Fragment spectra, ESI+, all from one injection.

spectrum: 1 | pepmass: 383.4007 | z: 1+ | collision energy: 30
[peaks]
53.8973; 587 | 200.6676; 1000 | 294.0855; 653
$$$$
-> Tentative composition C24H51N2O+. This scan alone may not settle the call. Much of the strong signal is not assigned to this ion. Elutes at 12.2 min.

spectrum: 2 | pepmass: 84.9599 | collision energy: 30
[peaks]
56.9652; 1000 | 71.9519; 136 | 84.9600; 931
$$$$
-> Reads as inorganic or metal-containing ion. This scan alone may not settle the call. Estimated probability 0.78. Elutes at 12.2 min.

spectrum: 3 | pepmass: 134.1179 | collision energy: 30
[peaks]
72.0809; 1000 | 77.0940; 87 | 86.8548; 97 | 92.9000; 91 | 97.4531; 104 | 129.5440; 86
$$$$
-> Likely formula C6H15NO2 ([M+H]+, ion C6H16NO2+). Estimated probability 0.89. Elutes at 12.3 min.
Structure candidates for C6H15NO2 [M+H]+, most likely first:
  2-(2-(Dimethylamino)ethoxy)ethanol, CN(C)CCOCCO: 12%
  not listed: 88%
Fragment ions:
  m/z 72.0809 C4H10N+ loss of C2H6O2

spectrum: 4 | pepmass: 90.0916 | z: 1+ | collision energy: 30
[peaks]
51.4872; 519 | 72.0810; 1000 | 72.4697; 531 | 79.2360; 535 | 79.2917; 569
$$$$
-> The ion is C4H12NO+. This scan alone may not settle the call. Much of the strong signal is not assigned to this ion. Elutes at 12.2 min.

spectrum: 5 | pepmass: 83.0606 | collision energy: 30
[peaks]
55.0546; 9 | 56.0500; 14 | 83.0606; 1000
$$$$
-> Likely formula C4H6N2 ([M+H]+, ion C4H7N2+). Estimated probability 0.93. Elutes at 12.3 min.
Structure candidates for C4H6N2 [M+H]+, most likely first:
  Fomepizole, Cc1cn[nH]c1: 35%
  4-methylimidazole, Cc1cnc[nH]1: 5%
  N-methylpyrazole, Cn1cccn1: 4%
  5-methyl-1H-pyrazole, Cc1ccn[nH]1: 3%
  1-Methylimidazole, Cn1ccnc1: 3%
  not listed: 50%
Fragment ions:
  m/z 56.0500 C3H6N+ loss of HCN
  m/z 83.0606 C4H7N2+ precursor

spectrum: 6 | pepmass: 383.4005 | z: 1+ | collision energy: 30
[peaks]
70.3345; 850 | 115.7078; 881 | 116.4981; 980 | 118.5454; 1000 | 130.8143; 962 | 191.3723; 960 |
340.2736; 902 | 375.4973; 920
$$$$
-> Tentative composition C24H51N2O+. This scan alone may not settle the call. Much of the strong signal is not assigned to this ion. Elutes at 12.3 min.

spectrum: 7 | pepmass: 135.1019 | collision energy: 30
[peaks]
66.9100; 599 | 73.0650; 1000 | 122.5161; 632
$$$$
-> The ion is C6H15O3+. This scan alone may not settle the call. Much of the strong signal is not assigned to this ion. Elutes at 12.3 min.

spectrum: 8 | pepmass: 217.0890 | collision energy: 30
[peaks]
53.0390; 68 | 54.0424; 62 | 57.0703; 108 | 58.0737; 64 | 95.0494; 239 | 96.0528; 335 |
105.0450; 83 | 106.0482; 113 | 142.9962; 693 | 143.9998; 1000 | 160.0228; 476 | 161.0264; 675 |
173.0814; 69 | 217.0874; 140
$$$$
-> Likely magnesium adduct ion: MgC4H16N3O4Na+. Estimated probability 0.55. Elutes at 12.3 min.

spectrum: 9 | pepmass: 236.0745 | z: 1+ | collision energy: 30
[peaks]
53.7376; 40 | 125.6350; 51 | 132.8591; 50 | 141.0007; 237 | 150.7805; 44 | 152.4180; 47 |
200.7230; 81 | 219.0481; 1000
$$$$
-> The ion is C12H14NO2S+. Estimated probability 0.95. Elutes at 12.2 min.
Fragment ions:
  m/z 141.0007 C6H5O2S+ loss of C6H9N
  m/z 219.0481 C12H11O2S+ loss of NH3

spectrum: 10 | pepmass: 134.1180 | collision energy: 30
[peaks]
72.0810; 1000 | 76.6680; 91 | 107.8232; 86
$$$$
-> Likely formula C6H15NO2 ([M+H]+, ion C6H16NO2+). This scan alone may not settle the call. Estimated probability 0.83. Elutes at 12.2 min.
Structure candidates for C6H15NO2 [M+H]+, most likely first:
  2-(2-(Dimethylamino)ethoxy)ethanol, CN(C)CCOCCO: 11%
  not listed: 89%
Fragment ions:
  m/z 72.0810 C4H10N+ loss of C2H6O2

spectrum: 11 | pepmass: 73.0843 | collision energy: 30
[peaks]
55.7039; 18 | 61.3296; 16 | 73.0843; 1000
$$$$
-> The ion is C4H10N+. What was isolated is the M+1 isotope of that ion. Elutes at 12.2 min.

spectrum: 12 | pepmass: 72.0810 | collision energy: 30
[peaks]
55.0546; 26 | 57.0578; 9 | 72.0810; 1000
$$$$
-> The ion is C4H10N+. Estimated probability 1.00. Elutes at 12.2 min.
Fragment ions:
  m/z 55.0546 C4H7+ loss of NH3
  m/z 72.0810 C4H10N+ precursor

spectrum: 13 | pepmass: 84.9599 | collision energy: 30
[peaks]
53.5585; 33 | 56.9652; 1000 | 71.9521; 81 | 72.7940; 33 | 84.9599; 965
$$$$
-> Reads as inorganic or metal-containing ion. This scan alone may not settle the call. Estimated probability 0.78. Elutes at 12.3 min.

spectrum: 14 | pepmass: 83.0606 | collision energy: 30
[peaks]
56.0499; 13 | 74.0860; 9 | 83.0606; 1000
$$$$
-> Likely formula C4H6N2 ([M+H]+, ion C4H7N2+). This scan alone may not settle the call. Estimated probability 0.86. Elutes at 12.2 min.
Structure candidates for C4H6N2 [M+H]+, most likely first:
  Fomepizole, Cc1cn[nH]c1: 31%
  4-methylimidazole, Cc1cnc[nH]1: 5%
  N-methylpyrazole, Cn1cccn1: 3%
  5-methyl-1H-pyrazole, Cc1ccn[nH]1: 3%
  1-Methylimidazole, Cn1ccnc1: 3%
  not listed: 55%
Fragment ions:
  m/z 56.0499 C3H6N+ loss of HCN
  m/z 83.0606 C4H7N2+ precursor

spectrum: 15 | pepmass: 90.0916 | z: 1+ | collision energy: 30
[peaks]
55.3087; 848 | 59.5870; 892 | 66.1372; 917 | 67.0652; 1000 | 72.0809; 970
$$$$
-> The ion is C4H12NO+. This scan alone may not settle the call. Much of the strong signal is not assigned to this ion. Elutes at 12.3 min.

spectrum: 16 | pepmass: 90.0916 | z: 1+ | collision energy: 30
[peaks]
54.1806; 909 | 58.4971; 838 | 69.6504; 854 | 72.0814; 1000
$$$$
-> The ion is C4H12NO+. This scan alone may not settle the call. Much of the strong signal is not assigned to this ion. Elutes at 12.2 min.

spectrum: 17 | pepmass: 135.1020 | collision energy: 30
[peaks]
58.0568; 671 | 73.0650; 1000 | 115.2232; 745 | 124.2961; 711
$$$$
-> The ion is C6H15O3+. This scan alone may not settle the call. Much of the strong signal is not assigned to this ion. Elutes at 12.2 min.

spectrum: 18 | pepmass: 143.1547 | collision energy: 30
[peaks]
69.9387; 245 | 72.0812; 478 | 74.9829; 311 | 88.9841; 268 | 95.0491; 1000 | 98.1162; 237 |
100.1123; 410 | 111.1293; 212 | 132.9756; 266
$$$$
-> The ion is C8H19N2+. This scan alone may not settle the call. Much of the strong signal is not assigned to this ion. Elutes at 12.3 min.

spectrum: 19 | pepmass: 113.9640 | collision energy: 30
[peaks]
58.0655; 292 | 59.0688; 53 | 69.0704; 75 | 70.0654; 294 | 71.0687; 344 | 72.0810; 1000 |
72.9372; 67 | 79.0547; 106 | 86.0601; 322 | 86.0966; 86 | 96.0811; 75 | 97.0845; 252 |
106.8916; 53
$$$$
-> Unknown. The spectrum may be mixed. Elutes at 12.3 min.

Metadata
Species: Homo sapiens
Acquired on: Thermo Q Exactive Plus Orbitrap
Time: time point 11
Material: jejunum lumen supernatant
Method: HILIC, positive mode
Sample metadata: factor: Time point 11
Dataset: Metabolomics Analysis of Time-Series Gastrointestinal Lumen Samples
